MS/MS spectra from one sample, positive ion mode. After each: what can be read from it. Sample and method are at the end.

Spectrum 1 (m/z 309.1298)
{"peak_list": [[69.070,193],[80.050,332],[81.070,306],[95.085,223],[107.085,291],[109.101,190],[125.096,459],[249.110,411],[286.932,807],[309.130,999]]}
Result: Best ion formula, uncertain: C14H22NaO6+. A better scan would help confirm this. Confidence 0.74. Retention time: 284 s.
Peak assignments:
  69.070 C5H9+
  81.070 C6H9+
  95.085 C7H11+
  107.085 C8H11+
  109.101 C8H13+
  125.096 C8H13O+
  249.110 C12H18NaO4+
  309.130 precursor

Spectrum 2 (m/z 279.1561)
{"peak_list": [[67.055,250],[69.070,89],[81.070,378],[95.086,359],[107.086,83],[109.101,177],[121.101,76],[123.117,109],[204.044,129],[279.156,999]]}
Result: Best ion formula, uncertain: C14H24NaO4+. Confidence 0.59. Retention time: 277 s.
Peak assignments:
  67.055 C5H7+
  69.070 C5H9+
  81.070 C6H9+
  95.086 C7H11+
  107.086 C8H11+
  109.101 C8H13+
  123.117 C9H15+
  279.156 precursor

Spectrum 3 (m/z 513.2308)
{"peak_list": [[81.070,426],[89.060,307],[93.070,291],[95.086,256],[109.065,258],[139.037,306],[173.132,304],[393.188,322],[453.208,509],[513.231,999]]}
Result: C23H38NaO11+; most likely C23H38O11 as [M+Na]+. No structure assigned. Confidence 0.80. Retention time: 286 s.
Peak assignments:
  81.070 C6H9+
  89.060 C4H9O2+
  93.070 C7H9+
  95.086 C7H11+
  109.065 C7H9O+
  139.037 C5H8NaO3+
  173.132 C13H17+
  393.188 C19H30NaO7+
  453.208 C21H34NaO9+
  513.231 precursor

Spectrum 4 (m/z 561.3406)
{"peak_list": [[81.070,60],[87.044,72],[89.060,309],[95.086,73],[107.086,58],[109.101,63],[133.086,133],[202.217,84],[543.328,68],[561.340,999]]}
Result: Mass differences fit H2O to 543.328. Low-mass fragments fit 109.101 C8H13+, 107.086 C8H11+, 95.086 C7H11+, 89.060 C4H9O2+, 87.044 C4H7O2+, 81.070 C6H9+. Candidate ion formulas, none certain: C27H49N2O10+, score 0.12. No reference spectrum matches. Retention time: 281 s.

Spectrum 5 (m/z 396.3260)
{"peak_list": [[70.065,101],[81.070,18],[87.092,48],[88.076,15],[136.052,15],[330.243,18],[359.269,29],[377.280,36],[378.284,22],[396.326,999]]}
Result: Best ion formula, uncertain: C27H42NO+. Retention time: 292 s.

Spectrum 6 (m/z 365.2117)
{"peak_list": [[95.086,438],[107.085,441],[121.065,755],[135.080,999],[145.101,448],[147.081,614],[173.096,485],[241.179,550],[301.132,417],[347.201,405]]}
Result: Ion formula C24H29O3+; adduct and structure open. A better scan would help confirm this. Confidence 0.96. Retention time: 292 s.
Peak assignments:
  95.086 C7H11+
  107.085 C8H11+
  121.065 C8H9O+
  135.080 C9H11O+
  145.101 C11H13+
  147.081 C10H11O+
  173.096 C12H13O+
  347.201 C24H27O2+

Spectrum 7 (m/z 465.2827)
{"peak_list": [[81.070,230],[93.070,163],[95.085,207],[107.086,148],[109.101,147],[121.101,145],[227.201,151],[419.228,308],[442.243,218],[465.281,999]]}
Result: Low-mass fragments fit 109.101 C8H13+, 107.086 C8H11+, 95.085 C7H11+, 93.070 C7H9+, 81.070 C6H9+. No formula scored well. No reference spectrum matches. Retention time: 289 s.

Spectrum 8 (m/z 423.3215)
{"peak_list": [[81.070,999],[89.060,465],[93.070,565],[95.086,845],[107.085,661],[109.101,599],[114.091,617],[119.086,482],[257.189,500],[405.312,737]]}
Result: Best ion formula, uncertain: C24H43N2O4+. Confidence 0.57. Retention time: 293 s.
Peak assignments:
  81.070 C6H9+
  93.070 C7H9+
  95.086 C7H11+
  107.085 C8H11+
  109.101 C8H13+
  114.091 C6H12NO+
  119.086 C9H11+
  405.312 C24H41N2O3+

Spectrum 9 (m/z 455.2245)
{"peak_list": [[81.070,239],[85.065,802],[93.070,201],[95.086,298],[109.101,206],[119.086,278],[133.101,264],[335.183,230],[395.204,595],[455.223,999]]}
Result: C21H36NaO9+; most likely C21H36O9 as [M+Na]+. No structure assigned. Confidence 0.77. Retention time: 285 s.
Peak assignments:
  81.070 C6H9+
  85.065 C5H9O+
  93.070 C7H9+
  95.086 C7H11+
  109.101 C8H13+
  119.086 C9H11+
  335.183 C17H28NaO5+
  395.204 C19H32NaO7+
  455.223 precursor

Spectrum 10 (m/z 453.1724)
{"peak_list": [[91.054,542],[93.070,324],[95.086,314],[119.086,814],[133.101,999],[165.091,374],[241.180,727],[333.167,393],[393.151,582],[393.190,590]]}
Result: Mass differences fit C2H4O2 to 393.151. Low-mass fragments fit 119.086 C9H11+, 95.086 C7H11+, 93.070 C7H9+, 91.054 C7H7+. Candidate ion formulas, none certain: C20H30NaO10+, score 0.13. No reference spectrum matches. Retention time: 296 s.

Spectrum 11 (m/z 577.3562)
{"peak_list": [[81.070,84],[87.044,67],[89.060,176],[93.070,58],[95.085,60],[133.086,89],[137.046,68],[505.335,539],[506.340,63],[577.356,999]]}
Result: Low-mass fragments fit 95.085 C7H11+, 93.070 C7H9+, 89.060 C4H9O2+, 87.044 C4H7O2+, 81.070 C6H9+. No formula scored well. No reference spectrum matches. Retention time: 296 s.

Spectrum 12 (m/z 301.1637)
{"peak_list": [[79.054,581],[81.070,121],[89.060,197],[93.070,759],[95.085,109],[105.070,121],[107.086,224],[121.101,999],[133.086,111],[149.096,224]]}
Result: C15H25O6+; most likely C15H24O6 as [M+H]+. No structure assigned. Confidence 0.86. Retention time: 292 s.
Peak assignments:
  79.054 C6H7+
  81.070 C6H9+
  89.060 C4H9O2+
  93.070 C7H9+
  95.085 C7H11+
  105.070 C8H9+
  107.086 C8H11+
  149.096 C10H13O+

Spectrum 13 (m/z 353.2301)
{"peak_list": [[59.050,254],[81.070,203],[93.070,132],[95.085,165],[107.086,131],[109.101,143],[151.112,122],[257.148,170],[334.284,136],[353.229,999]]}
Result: Low-mass fragments fit 109.101 C8H13+, 107.086 C8H11+, 95.085 C7H11+, 93.070 C7H9+, 81.070 C6H9+, 59.050 C3H7O+. No formula scored well. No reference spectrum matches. Retention time: 286 s.

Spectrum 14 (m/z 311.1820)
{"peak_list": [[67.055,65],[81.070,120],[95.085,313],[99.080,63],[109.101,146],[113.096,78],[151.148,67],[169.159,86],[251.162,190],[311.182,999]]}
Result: C15H28NaO5+; most likely C15H28O5 as [M+Na]+. No structure assigned. A better scan would help confirm this. Confidence 0.74. Retention time: 288 s.
Peak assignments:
  67.055 C5H7+
  81.070 C6H9+
  95.085 C7H11+
  99.080 C6H11O+
  109.101 C8H13+
  113.096 C7H13O+
  151.148 C11H19+
  169.159 C11H21O+
  251.162 C13H24NaO3+
  311.182 precursor

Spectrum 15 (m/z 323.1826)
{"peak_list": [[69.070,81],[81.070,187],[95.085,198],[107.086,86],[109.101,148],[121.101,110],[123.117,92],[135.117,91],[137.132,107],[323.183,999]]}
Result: Low-mass fragments fit 137.132 C10H17+, 135.117 C10H15+, 123.117 C9H15+, 109.101 C8H13+, 107.086 C8H11+, 95.085 C7H11+, 81.070 C6H9+, 69.070 C5H9+. No formula scored well. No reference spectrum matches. Retention time: 277 s.

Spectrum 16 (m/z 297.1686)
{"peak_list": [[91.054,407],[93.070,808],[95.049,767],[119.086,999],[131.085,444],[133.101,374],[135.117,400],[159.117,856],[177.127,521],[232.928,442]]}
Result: Best ion formula, uncertain: C16H25O5+. The call may need more than this one scan. Confidence 0.61. Retention time: 285 s.
Peak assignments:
  91.054 C7H7+
  93.070 C7H9+
  95.049 C6H7O+
  119.086 C9H11+
  131.085 C10H11+
  135.117 C10H15+
  159.117 C12H15+
  177.127 C12H17O+

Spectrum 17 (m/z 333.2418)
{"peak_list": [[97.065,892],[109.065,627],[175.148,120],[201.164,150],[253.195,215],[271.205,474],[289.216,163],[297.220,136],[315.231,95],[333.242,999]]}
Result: [M+H]+ of C21H32O3; a weak lead is CC(O)C1(O)CCC2C3CCC4=CC(=O)CCC4(C)C3CCC21C or something close to it. Confidence 0.50. Retention time: 283 s.
Candidates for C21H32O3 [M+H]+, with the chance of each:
  CC(O)C1(O)CCC2C3CCC4=CC(=O)CCC4(C)C3CCC21C, p=0.36
  CC(O)C1CCC2C3CCC4=CC(=O)CCC4(C)C3CCC12CO, p=0.05
  other, p=0.59
Peak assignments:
  97.065 C6H9O+
  109.065 C7H9O+
  175.148 C13H19+
  201.164 C15H21+
  253.195 C19H25+
  271.205 C19H27O+
  289.216 C19H29O2+
  297.220 C21H29O+
  315.231 C21H31O2+
  333.242 precursor

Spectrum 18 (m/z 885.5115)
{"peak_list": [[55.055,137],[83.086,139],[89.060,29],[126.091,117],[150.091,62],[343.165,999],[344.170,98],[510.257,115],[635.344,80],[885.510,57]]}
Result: Low-mass fragments fit 150.091 C9H12NO+, 126.091 C7H12NO+, 83.086 C6H11+, 55.055 C4H7+. No formula scored well. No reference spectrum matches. Retention time: 283 s.

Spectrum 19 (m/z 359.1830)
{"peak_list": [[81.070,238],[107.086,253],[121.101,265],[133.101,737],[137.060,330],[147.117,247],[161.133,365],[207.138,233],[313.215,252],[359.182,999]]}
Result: Best ion formula, uncertain: C19H28NaO5+. Confidence 0.57. Retention time: 294 s.
Peak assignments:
  81.070 C6H9+
  107.086 C8H11+
  137.060 C8H9O2+
  147.117 C11H15+
  161.133 C12H17+
  207.138 C13H19O2+
  359.182 precursor

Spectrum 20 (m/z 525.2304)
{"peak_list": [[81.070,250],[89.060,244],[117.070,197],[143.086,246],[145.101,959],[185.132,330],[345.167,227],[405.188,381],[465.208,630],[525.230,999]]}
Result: C24H38NaO11+; most likely C24H38O11 as [M+Na]+. No structure assigned. Confidence 0.77. Retention time: 289 s.
Peak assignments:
  81.070 C6H9+
  89.060 C4H9O2+
  117.070 C9H9+
  143.086 C11H11+
  145.101 C11H13+
  185.132 C14H17+
  345.167 C18H26NaO5+
  405.188 C20H30NaO7+
  465.208 C22H34NaO9+
  525.230 precursor

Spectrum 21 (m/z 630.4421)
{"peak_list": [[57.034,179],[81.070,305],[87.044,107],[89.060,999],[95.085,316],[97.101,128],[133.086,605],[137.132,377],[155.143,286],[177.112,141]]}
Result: Low-mass fragments fit 137.132 C10H17+, 97.101 C7H13+, 95.085 C7H11+, 89.060 C4H9O2+, 87.044 C4H7O2+, 81.070 C6H9+, 57.034 C3H5O+. Candidate ion formulas, none certain: C30H64NO12+, score 0.21. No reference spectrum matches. Retention time: 281 s.

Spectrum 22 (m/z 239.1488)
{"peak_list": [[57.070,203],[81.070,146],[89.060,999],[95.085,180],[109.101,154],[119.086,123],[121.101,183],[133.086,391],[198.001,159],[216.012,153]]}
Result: Best ion formula, uncertain: C10H23O6+. Confidence 0.59. Retention time: 295 s.
Candidates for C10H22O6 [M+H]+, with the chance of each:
  pentaethylene glycol, OCCOCCOCCOCCOCCO, p=0.22
  other, p=0.78
Peak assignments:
  57.070 C4H9+
  81.070 C6H9+
  89.060 C4H9O2+
  95.085 C7H11+
  109.101 C8H13+
  119.086 C9H11+

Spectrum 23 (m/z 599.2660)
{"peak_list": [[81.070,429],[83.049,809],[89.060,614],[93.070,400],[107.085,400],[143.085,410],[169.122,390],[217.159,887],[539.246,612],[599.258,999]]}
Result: Mass differences fit C2H4O2 to 539.246. Low-mass fragments fit 143.085 C11H11+, 107.085 C8H11+, 93.070 C7H9+, 89.060 C4H9O2+, 83.049 C5H7O+, 81.070 C6H9+. Candidate ion formulas, none certain: C24H43N2O15+, score 0.34. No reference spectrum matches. Retention time: 295 s.

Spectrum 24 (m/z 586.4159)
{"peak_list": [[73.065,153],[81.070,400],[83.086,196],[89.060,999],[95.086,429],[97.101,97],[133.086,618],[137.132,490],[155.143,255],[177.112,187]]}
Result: Best ion formula, uncertain: C28H60NO11+. The call may need more than this one scan. Confidence 0.57. Retention time: 278 s.
Candidates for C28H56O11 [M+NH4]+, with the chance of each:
  CCCCCCCCCC(=O)OCCOCCOCCOCCOCCOCCOCCOCCOCCO, p=0.39
  other, p=0.61
Peak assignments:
  73.065 C4H9O+
  81.070 C6H9+
  83.086 C6H11+
  89.060 C4H9O2+
  95.086 C7H11+
  97.101 C7H13+
  137.132 C10H17+
  155.143 C10H19O+
  177.112 C8H17O4+

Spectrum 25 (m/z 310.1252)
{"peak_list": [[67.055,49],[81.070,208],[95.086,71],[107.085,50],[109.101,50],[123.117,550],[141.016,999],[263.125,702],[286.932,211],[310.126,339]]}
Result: Low-mass fragments fit 123.117 C9H15+, 95.086 C7H11+, 81.070 C6H9+. No formula scored well. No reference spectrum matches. Retention time: 281 s.

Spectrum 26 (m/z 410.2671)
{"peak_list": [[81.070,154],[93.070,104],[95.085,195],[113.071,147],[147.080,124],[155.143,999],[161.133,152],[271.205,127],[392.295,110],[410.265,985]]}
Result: Low-mass fragments fit 161.133 C12H17+, 113.071 C5H9N2O+, 95.085 C7H11+, 93.070 C7H9+, 81.070 C6H9+. Candidate ion formulas, none certain: C19H41NO6P+, score 0.33; C26H36NO3+, score 0.23. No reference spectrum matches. Retention time: 290 s.

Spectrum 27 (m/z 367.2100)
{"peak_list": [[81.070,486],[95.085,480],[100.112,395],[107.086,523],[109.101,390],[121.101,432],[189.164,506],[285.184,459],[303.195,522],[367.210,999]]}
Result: C20H31O6+; most likely C20H30O6 as [M+H]+. No structure assigned. Confidence 0.79. Retention time: 287 s.
Peak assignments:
  81.070 C6H9+
  95.085 C7H11+
  107.086 C8H11+
  109.101 C8H13+
  189.164 C14H21+
  285.184 C19H25O2+
  303.195 C19H27O3+
  367.210 precursor

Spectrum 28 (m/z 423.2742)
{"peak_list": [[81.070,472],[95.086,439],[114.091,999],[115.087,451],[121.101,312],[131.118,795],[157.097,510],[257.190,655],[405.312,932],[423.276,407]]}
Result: Ion formula C24H39O6+; adduct and structure open. A better scan would help confirm this. Confidence 0.92. Retention time: 291 s.
Peak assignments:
  81.070 C6H9+
  95.086 C7H11+
  257.190 C18H25O+
  423.276 precursor

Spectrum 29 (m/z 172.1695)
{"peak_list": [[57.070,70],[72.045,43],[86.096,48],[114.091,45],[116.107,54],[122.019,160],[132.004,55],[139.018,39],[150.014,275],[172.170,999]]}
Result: C10H22NO+; most likely C10H21NO as [M+H]+. No structure assigned. Retention time: 279 s.

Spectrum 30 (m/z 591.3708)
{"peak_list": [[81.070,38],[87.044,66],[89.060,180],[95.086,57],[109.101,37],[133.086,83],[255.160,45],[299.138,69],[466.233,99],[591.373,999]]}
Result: Low-mass fragments fit 109.101 C8H13+, 95.086 C7H11+, 89.060 C4H9O2+, 87.044 C4H7O2+, 81.070 C6H9+. No formula scored well. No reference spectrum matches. Retention time: 278 s.

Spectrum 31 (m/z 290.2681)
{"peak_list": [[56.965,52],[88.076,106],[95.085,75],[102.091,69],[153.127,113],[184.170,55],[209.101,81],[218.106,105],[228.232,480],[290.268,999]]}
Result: [M+H]+ of C16H35NO3; a weak lead is 2-[decyl-[2-(2-hydroxyethoxy)ethyl]amino]ethanol, CCCCCCCCCCN(CCO)CCOCCO or something close to it. Confidence 0.70. Retention time: 284 s.
Candidates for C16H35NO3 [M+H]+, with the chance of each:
  2-[decyl-[2-(2-hydroxyethoxy)ethyl]amino]ethanol, CCCCCCCCCCN(CCO)CCOCCO, p=0.70
  other, p=0.30
Peak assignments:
  88.076 C4H10NO+
  95.085 C7H11+
  102.091 C5H12NO+
  153.127 C10H17O+
  228.232 C14H30NO+
  290.268 precursor

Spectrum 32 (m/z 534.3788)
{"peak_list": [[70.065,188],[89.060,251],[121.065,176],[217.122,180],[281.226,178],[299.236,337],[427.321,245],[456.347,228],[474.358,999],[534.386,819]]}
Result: Mass differences fit C2H4O2 to 474.358. Low-mass fragments fit 121.065 C8H9O+, 89.060 C4H9O2+, 70.065 C4H8N+. No formula scored well. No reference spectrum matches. Retention time: 285 s.

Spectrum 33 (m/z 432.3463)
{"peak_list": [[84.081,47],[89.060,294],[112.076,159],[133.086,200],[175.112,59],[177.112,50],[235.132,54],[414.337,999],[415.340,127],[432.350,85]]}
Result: C27H46NO3+; most likely C27H45NO3 as [M+H]+. No structure assigned. Class: Steroids and steroid derivatives. Confidence 0.89. Retention time: 279 s.
Peak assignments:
  84.081 C5H10N+
  112.076 C6H10NO+
  175.112 C12H15O+
  235.132 C14H19O3+
  414.337 C27H44NO2+
  432.350 precursor

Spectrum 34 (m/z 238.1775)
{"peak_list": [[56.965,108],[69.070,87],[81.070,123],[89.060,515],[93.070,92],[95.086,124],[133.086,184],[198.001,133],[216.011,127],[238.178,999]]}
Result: Low-mass fragments fit 89.060 C4H9O2+, 69.070 C5H9+. No formula scored well. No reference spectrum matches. Retention time: 283 s.

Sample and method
Sample origin: Homo sapiens
Instrument: Q Exactive
Study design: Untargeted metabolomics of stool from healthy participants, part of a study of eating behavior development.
Method: C18 RP-UHPLC, Q Exactive, positive mode
Extract: ethanol-water (9:1)
Material: stool
Clinical group: healthy
Title: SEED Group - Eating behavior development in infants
